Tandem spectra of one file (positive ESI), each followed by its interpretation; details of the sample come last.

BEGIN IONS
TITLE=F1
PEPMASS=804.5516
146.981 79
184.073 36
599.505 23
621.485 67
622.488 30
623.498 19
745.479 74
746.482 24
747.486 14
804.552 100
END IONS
A weak lead: PC 36:4, C44H80NO8P, [M+Na]+. Retention time: 9.2 min.
Peaks:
146.981 C2H5NaO4P+
745.479 C41H71NaO8P+ loss of C3H9N
804.552 precursor

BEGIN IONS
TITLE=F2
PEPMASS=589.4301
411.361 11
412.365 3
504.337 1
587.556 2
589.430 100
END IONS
Tentative composition C30H62NaO9+. This ion alone may not settle the call. Retention time: 8.5 min.

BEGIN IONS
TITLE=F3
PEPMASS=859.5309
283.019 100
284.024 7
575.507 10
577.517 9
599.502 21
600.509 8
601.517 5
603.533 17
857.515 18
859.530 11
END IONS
Tentative composition C45H80O13P+. A better scan would help confirm this. Retention time: 8.8 min.

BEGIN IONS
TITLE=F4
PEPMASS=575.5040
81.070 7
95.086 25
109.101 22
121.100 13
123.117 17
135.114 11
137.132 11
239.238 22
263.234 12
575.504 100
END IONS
Tentative composition C37H67O4+. Retention time: 8.9 min.
Peaks:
81.070 C6H9+
95.086 C7H11+
109.101 C8H13+
123.117 C9H15+
137.132 C10H17+
239.238 C16H31O+
575.504 precursor

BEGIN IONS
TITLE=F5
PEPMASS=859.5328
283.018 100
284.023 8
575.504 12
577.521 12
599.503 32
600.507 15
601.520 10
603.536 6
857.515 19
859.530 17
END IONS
The ion is C45H80O13P+. A better scan would help confirm this. Retention time: 8.4 min.

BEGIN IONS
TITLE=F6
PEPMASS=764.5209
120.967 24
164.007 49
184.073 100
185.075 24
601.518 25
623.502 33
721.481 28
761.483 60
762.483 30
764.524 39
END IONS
The ion is C41H76NNaO8P+. Retention time: 9.1 min.

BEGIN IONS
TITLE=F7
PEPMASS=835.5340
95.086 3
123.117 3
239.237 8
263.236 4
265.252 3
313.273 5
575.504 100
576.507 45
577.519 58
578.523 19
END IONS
A weak lead: PI 34:2, C43H79O13P, [M+H]+. Retention time: 8.9 min.
Peaks:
239.237 C16H31O+
263.236 C18H31O+
313.273 C19H37O3+
575.504 C37H67O4+
577.519 C37H69O4+

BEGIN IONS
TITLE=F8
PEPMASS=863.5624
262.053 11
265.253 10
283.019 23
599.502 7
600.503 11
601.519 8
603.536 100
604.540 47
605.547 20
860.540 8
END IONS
Ion C45H84O13P+, likely [M+H]+ of C45H83O13P; structure open. Retention time: 9.0 min.
Peaks:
265.253 C18H33O+
599.502 C39H67O4+
601.519 C39H69O4+
603.536 C39H71O4+
605.547 C39H73O4+

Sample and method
Source given for the study: food metagenome
Acquired on: maXis
Study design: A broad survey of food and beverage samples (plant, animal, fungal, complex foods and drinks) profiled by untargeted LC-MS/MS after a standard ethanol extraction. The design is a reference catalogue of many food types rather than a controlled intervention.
Extract: ethanol-water (19:1)
Material: Brazil_nuts
Setting: solid material, frozen
Food category: food_source_plant
Method: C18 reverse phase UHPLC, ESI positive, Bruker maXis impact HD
Study: GFOP - Food - Beverage - Data set 1
